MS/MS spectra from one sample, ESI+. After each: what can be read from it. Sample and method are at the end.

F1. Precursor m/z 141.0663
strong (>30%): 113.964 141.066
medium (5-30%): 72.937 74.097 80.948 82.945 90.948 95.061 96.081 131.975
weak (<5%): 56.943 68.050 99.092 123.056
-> Precursor loses H2O to 123.056, CH2O2 to 95.061. Fragments: 123.056 C6H7N2O+, 95.061 C5H7N2+, 68.050 C4H6N+. Tentative composition C6H9N2O2+. tR 0.3 min.

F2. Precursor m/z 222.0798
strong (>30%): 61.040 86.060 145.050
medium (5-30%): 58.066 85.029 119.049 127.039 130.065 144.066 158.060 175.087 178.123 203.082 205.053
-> Precursor loses NH3 to 205.053. Fragments: 145.050 C6H9O4+, 86.060 C4H8NO+. Tentative composition C8H16NO4S+. tR 0.4 min.

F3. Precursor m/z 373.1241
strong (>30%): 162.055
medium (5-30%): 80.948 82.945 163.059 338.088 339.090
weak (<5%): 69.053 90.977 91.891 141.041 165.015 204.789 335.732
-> Precursor loses H2O + NH3 to 338.088. Candidate ion formulas, none certain: C15H21N2O9+ 0.09. tR 0.4 min.

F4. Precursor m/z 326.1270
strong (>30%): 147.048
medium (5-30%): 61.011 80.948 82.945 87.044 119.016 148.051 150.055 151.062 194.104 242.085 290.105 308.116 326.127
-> Precursor loses H2O to 308.116. Assigned ions: 308.116 C12H22NO6S+, 147.048 C6H11O2S+. Ion C12H24NO7S+, likely [M+H]+ of C12H23NO7S; structure open. tR 0.4 min.

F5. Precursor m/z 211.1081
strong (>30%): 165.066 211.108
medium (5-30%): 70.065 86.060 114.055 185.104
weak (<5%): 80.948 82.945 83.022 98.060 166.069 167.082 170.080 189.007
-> Precursor loses C2H6O to 165.066. Tentative composition C10H15N2O3+. Another ion of the same compound would help confirm this. tR 0.5 min.

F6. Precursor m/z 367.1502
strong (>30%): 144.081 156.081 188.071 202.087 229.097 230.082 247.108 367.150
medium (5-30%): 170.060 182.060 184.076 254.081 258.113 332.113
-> Precursor loses H2O + NH3 to 332.113. Fragments: 247.108 C13H15N2O3+, 230.082 C13H12NO3+, 229.097 C13H13N2O2+, 144.081 C10H10N+. Likely 1-beta-D-Glucopyranosyl-L-tryptophan, NC(Cc1cn(C2OC(CO)C(O)C(O)C2O)c2ccccc12)C(=O)O or a close isomer (C17H22N2O7, [M+H]+). tR 0.5 min.
Possible structures for C17H22N2O7 [M+H]+ (probability): Tryptophan 2-C-mannoside, NC(Cc1c(C2OC(CO)C(O)C(O)C2O)[nH]c2ccccc12)C(=O)O, p=30%; O=C(O)C1Cc2c([nH]c3ccccc23)C(C(O)C(O)C(O)C(O)CO)N1, p=12%; 1-beta-D-Glucopyranosyl-L-tryptophan, NC(Cc1cn(C2OC(CO)C(O)C(O)C2O)c2ccccc12)C(=O)O, p=10%; other, p=48%

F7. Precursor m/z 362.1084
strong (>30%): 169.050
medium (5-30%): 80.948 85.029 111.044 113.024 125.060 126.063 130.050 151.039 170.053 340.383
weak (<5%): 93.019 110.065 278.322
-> Main product ions: 169.050 C8H9O4+, 151.039 C8H7O3+, 125.060 C7H9O2+. [M+NH4]+ of C14H16O10; a weak lead is Vanillic acid 4-O-glucuronide, COc1cc(C(=O)O)ccc1OC1OC(C(=O)O)C(O)C(O)C1O or something close to it. tR 0.6 min.
Possible structures for C14H16O10 [M+NH4]+ (probability): Vanillic acid 4-O-glucuronide, COc1cc(C(=O)O)ccc1OC1OC(C(=O)O)C(O)C(O)C1O, p=9%; Vanillic acid glucuronide, COc1cc(C(=O)OC2OC(C(=O)O)C(O)C(O)C2O)ccc1O, p=8%; Isovanillic acid glucuronide, COc1ccc(C(=O)OC2OC(C(=O)O)C(O)C(O)C2O)cc1O, p=3%; other, p=80%

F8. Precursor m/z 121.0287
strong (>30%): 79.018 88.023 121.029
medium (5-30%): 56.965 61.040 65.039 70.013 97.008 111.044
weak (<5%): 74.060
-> Precursor loses C2H2O to 79.018. Tentative composition C7H5O2+. tR 0.7 min.

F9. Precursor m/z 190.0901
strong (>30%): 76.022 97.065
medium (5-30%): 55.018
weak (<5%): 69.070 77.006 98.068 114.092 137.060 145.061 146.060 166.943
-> Tentative composition C8H16NO2S+. tR 0.7 min.

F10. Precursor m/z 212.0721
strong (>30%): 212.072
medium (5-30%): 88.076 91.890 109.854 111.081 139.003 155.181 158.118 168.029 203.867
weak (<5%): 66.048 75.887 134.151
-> By mass alone: 111.081 C7H11O+, 88.076 C4H10NO+. tR 0.7 min.

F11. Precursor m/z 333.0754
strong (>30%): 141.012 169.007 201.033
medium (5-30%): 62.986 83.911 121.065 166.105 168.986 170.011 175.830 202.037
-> Precursor loses C5H8O4 to 201.033. Assigned ions: 201.033 C7H9N2O3S+, 169.007 C6H5N2O2S+, 141.012 C5H5N2OS+, 121.065 C8H9O+. Likely COC(=O)Cc1cn(C2OC(CO)C(O)C2O)c(=S)[nH]c1=O (C12H16N2O7S, [M+H]+). tR 1.1 min.
Possible structures (probability): COC(=O)Cc1cn(C2OC(CO)C(O)C2O)c(=S)[nH]c1=O as [M+H]+, p=72%; COC(=O)CSc1[nH]c(=O)cc[n+]1C1OC(CO)C(O)C1O as [M+H]+, p=4%; other, p=24%

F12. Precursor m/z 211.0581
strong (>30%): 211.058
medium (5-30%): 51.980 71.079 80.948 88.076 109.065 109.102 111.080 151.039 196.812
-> Composition C8H12NaO5+; not identified further. Another ion of the same compound would help confirm this. tR 1.1 min.

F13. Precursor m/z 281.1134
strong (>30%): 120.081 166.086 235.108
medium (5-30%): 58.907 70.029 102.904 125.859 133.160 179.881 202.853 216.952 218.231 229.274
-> Precursor loses CH2O2 to 235.108. Peaks explained: 235.108 C12H15N2O3+, 166.086 C9H12NO2+, 120.081 C8H10N+, 70.029 C3H4NO+. [M+H]+ of C13H16N2O5; best candidate, uncertain: beta-aspartyl-phenylalanine, NC(CC(=O)NC(Cc1ccccc1)C(=O)O)C(=O)O. tR 1.3 min.
Possible structures for C13H16N2O5 [M+H]+ (probability): beta-aspartyl-phenylalanine, NC(CC(=O)NC(Cc1ccccc1)C(=O)O)C(=O)O, p=58%; Asp-Phe, NC(CC(=O)O)C(=O)NC(Cc1ccccc1)C(=O)O, p=5%; other, p=37%

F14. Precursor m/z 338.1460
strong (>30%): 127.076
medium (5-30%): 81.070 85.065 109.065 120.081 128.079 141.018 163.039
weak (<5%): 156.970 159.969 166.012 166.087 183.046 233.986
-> Assigned ions: 163.039 C9H7O3+, 127.076 C7H11O2+, 85.065 C5H9O+. Ion C13H24NO9+, likely [M+NH4]+ of C13H20O9; structure open. tR 1.4 min.

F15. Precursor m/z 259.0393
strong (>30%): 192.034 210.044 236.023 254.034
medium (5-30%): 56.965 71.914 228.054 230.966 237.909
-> Likely metal adduct ion. tR 1.7 min.
